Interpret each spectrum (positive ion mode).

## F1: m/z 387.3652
71.0857 100 C5H11+
85.1011 87 C6H13+
69.0698 84 C5H9+
97.1013 59 C7H13+
83.0856 38 C6H11+
385.2925 28
111.1176 24 C8H15+
219.1784 23 C12H27OS+
57.0701 18 C4H9+
91.0544 9
296.3327 8
387.3699 7 C24H51OS+ (precursor)
99.1169 6 C7H15+
86.1044 5
182.0193 5
217.1646 5
372.3249 4
Call: Ion C24H51OS+, likely [M+H]+ of C24H50OS; structure open. RT 2373 s.
Structure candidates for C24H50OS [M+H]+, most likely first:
  1-dodecylsulfinyldodecane, CCCCCCCCCCCCS(=O)CCCCCCCCCCCC, p=29%
  5-dodecan-5-ylsulfinyldodecane, CCCCCCCC(CCCC)S(=O)C(CCCC)CCCCCCC, p=6%
  other, p=65%

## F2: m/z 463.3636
245.1939 100 C14H29OS+
77.0056 24 C2H5OS+
85.1014 22 C6H13+
71.0858 21 C5H11+
422.3791 18
227.1839 15 C14H27S+
246.1973 14
423.3824 9
199.1525 9 C12H23S+
97.1011 6 C7H13+
247.1900 6
209.0715 5
57.0697 5 C4H9+
101.0716 5
419.3310 4
Call: Ion C26H55O2S2+, likely [M+H]+ of C26H54O2S2; structure open. Another ion of the same compound would help confirm this. RT 2334 s.

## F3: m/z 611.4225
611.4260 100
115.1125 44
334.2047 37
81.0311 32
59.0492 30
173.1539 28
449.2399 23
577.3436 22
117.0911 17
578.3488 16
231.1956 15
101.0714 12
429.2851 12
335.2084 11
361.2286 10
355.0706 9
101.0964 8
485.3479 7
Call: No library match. No confident formula. By mass alone: 115.1125 C7H15O+, 101.0714 C4H9N2O+, 59.0492 C3H7O+. RT 2339 s.

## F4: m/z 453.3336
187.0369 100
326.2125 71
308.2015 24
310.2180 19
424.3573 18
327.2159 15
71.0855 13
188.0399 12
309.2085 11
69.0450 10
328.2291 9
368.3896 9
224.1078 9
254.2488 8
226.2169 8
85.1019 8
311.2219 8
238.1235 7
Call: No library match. No confident formula. By mass alone: 85.1019 C6H13+, 71.0855 C5H11+, 69.0450 C3H5N2+. RT 2365 s.

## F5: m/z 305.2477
221.1548 100 C14H21O2+
263.2052 52
77.0057 40
222.1572 20
137.0599 19 C8H9O2+
91.0549 12 C7H7+
71.0852 12 C5H11+
264.2071 11
212.2371 10
225.0668 10
85.1008 8 C6H13+
267.1114 7
195.0184 4
97.1014 4 C7H13+
Call: Ion C20H33O2+, likely [M+H]+ of C20H32O2; structure open. RT 2341 s.

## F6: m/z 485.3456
317.1588 100 C14H30NaO2S2+
101.0711 74
267.1762 60 C14H28NaOS+
318.1625 19
240.1523 13
268.1791 11
447.3459 8
319.1558 7
443.3326 6
59.0603 6
485.3474 5 C26H54NaO2S2+ (precursor)
241.1590 5
98.9875 4 C2H4NaOS+
102.0736 4
102.1276 4
Call: Ion C26H54NaO2S2+, likely [M+Na]+ of C26H54O2S2; structure open. RT 2327 s.
Structure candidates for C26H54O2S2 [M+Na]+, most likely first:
  CCCCCCCCCCCCS(=O)CCS(=O)CCCCCCCCCCCC (in silico), p=16%
  other, p=84%

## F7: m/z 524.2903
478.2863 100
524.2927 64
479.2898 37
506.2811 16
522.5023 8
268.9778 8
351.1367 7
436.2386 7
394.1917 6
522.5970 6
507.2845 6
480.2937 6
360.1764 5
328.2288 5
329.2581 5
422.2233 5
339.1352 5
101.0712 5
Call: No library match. No confident formula. Mass differences fit H2O to 506.2811, CH2O2 to 478.2863. By mass alone: 101.0712 C4H9N2O+. RT 2316 s.

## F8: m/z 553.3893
313.1817 100
314.1853 20
317.1589 15
307.2296 12 C16H35O3S+
267.1760 10
101.0712 7
553.3918 7 C30H58NaO5S+ (precursor)
263.1980 6 C15H28NaO2+
485.3492 6
550.6289 5
245.1949 5 C14H29OS+
315.1781 5
551.5038 5
Call: Ion formula probably C30H58NaO5S+. RT 2366 s.
Structure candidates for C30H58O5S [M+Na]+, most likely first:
  Didodecyl 3,3'-sulphinylbispropionate, CCCCCCCCCCCCOC(=O)CC[S+]([O-])CCC(=O)OCCCCCCCCCCCC, p=34%
  other, p=66%

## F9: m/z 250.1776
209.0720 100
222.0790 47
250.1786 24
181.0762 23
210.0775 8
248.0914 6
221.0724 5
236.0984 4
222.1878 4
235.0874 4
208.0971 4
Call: Ion formula probably C13H25NNaO2+. Another ion of the same compound would help confirm this. Much of the strong signal is not assigned to this ion. RT 2349 s.

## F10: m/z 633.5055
633.5070 100 C37H70NaO6+ (precursor)
411.3480 78 C25H47O4+
433.3298 63 C25H46NaO4+
439.3791 39
461.3610 31 C27H50NaO4+
353.2500 28
412.3510 26
434.3339 19
630.4963 16
440.3829 12
631.4916 10
133.0857 8
308.2965 7
71.0856 7 C5H11+
197.0719 6
101.0709 6
462.3650 6
413.3570 6
Call: Ion C37H70NaO6+, likely [M+Na]+ of C37H70O6; structure open. Class: Glycerolipids. RT 2292 s.

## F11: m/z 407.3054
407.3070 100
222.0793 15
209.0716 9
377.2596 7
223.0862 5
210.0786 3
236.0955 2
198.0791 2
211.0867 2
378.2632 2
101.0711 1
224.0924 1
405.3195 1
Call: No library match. Formula candidates: C27H39N2O+ (score 0.82, explains 86%). If right, neutral C27H38N2O, [M+H]+. Assuming C27H39N2O+: assigned ions: 377.2596 C25H33N2O+, 223.0862 C14H11N2O+, 211.0867 C13H11N2O+, 209.0716 C13H9N2O+, 101.0711 C4H9N2O+. RT 2334 s.

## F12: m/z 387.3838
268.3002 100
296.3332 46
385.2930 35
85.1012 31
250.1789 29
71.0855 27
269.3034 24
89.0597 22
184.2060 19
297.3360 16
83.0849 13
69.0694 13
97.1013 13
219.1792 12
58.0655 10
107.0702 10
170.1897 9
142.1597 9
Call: The ion is C24H51O3+. This scan alone may not settle the call. Much of the strong signal is not assigned to this ion. RT 2350 s.

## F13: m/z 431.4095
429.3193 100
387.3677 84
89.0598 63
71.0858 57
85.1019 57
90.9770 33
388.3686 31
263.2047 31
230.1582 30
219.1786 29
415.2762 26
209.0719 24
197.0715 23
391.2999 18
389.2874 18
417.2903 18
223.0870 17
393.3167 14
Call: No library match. No confident formula. By mass alone: 89.0598 C4H9O2+, 85.1019 C6H13+, 71.0858 C5H11+. Often a marker: 89.0598 (polyethylene glycol unit); isomers are possible. RT 2302 s.

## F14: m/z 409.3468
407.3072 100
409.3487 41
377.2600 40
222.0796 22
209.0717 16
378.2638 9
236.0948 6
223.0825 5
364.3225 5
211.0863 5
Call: Ion formula probably C24H50NaOS+. Another ion of the same compound would help confirm this. Much of the strong signal is not assigned to this ion. RT 2379 s.

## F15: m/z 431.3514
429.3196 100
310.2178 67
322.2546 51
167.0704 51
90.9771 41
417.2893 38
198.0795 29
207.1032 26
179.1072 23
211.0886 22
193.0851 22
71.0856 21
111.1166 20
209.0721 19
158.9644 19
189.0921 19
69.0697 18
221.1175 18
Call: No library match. No confident formula. By mass alone: 111.1166 C8H15+, 71.0856 C5H11+, 69.0697 C5H9+. RT 2367 s.

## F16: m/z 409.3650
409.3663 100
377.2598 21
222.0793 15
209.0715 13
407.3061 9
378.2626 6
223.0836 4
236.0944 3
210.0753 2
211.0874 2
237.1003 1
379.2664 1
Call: Ion formula probably C24H50NaO3+. Another ion of the same compound would help confirm this. RT 2346 s.

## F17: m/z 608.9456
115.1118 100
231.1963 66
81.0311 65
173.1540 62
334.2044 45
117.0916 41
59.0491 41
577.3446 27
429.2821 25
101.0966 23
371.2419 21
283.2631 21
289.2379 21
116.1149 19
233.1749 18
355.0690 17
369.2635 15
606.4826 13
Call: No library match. No confident formula. By mass alone: 117.0916 C6H13O2+, 101.0966 C6H13O+, 59.0491 C3H7O+. RT 2336 s.

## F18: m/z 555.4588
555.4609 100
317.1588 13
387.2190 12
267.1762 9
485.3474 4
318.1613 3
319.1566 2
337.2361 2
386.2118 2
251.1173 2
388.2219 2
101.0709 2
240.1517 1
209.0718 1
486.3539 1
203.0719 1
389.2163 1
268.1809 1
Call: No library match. No confident formula. By mass alone: 101.0709 C4H9N2O+. RT 2341 s.

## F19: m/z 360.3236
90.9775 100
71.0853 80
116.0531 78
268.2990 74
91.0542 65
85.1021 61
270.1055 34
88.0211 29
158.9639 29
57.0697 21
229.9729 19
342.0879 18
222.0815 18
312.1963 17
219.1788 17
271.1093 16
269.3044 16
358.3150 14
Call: Ion formula probably C22H43NNaO+. Another ion of the same compound would help confirm this. Much of the strong signal is not assigned to this ion. RT 2356 s.

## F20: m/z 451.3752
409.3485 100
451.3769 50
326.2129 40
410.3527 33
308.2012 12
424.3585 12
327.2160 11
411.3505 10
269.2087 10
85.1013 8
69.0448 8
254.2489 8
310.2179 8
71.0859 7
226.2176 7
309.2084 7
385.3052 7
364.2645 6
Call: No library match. No confident formula. By mass alone: 85.1013 C6H13+, 71.0859 C5H11+, 69.0448 C3H5N2+. RT 2384 s.

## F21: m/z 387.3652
387.3666 100 C24H51OS+ (precursor)
71.0856 81 C5H11+
85.1013 56 C6H13+
219.1782 39 C12H27OS+
206.1030 30
385.2932 22
69.0699 22 C5H9+
97.1019 12 C7H13+
57.0701 10 C4H9+
83.0856 9 C6H11+
296.3324 7
86.1046 6
99.1167 5 C7H15+
209.0706 5
111.1173 4 C8H15+
91.0539 4
Call: Ion C24H51OS+, likely [M+H]+ of C24H50OS; structure open. RT 2309 s.
Structure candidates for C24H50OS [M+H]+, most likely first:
  1-dodecylsulfinyldodecane, CCCCCCCCCCCCS(=O)CCCCCCCCCCCC, p=30%
  5-dodecan-5-ylsulfinyldodecane, CCCCCCCC(CCCC)S(=O)C(CCCC)CCCCCCC, p=6%
  other, p=64%

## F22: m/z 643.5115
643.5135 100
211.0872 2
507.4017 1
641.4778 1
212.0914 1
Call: The ion is C35H72NaO8+. Another ion of the same compound would help confirm this. RT 2305 s.

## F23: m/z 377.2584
209.0714 100 C13H9N2O+
377.2601 62 C25H33N2O+ (precursor)
222.0796 44 C14H10N2O+•
363.3023 33
210.0748 12
223.0834 9
181.0781 7
221.0724 6 C14H9N2O+
90.9762 6
352.3586 6
211.0756 5
211.0877 5 C13H11N2O+
237.1042 5 C15H13N2O+
Call: Ion formula probably C25H33N2O+. RT 2388 s.

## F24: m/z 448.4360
89.0600 100
85.1013 48 C6H13+
151.0965 39 C6H15O4+
71.0858 34 C5H11+
409.3485 27
396.3263 20
133.0862 18
397.3294 15
429.2911 12
414.3383 9
209.0705 8
107.0703 8 C4H11O3+
229.2001 7
407.3341 7
431.3064 7
86.1046 5
321.2077 5
90.0634 5
Call: Ion formula probably C26H58NO4+. This scan alone may not settle the call. RT 2297 s.
Structure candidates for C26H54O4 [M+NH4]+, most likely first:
  2-[2-(2-icosoxyethoxy)ethoxy]ethanol, CCCCCCCCCCCCCCCCCCCCOCCOCCOCCO, p=24%
  1-[2-[2-(2-decoxyethoxy)ethoxy]ethoxy]decane, CCCCCCCCCCOCCOCCOCCOCCCCCCCCCC, p=8%
  1-[2-[2-(2-octoxyethoxy)ethoxy]ethoxy]dodecane, CCCCCCCCCCCCOCCOCCOCCOCCCCCCCC, p=3%
  1-[2-[2-(2-pentoxyethoxy)ethoxy]ethoxy]pentadecane, CCCCCCCCCCCCCCCOCCOCCOCCOCCCCC, p=3%
  other, p=62%

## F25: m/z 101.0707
59.0602 100 C2H7N2+
74.0966 11
58.0651 8 C3H8N+
72.0811 7
60.0443 4 C2H6NO+
Call: Ion C4H9N2O+, likely [M+H]+ of C4H8N2O; structure open. RT 2383 s.
Structure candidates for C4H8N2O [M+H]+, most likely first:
  N-(1-aminoethylidene)acetamide, CC(=O)N=C(C)N, p=10%
  N-(methyliminomethyl)acetamide, CN=CNC(C)=O, p=5%
  other, p=85%

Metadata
Source: Pseudomonas aurantiaca
MS platform: maXis
Study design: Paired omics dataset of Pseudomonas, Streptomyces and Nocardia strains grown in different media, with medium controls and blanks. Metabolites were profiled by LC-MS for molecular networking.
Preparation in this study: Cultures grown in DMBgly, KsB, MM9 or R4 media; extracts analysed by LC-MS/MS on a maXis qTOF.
This injection: strain: PB-St2
Dataset: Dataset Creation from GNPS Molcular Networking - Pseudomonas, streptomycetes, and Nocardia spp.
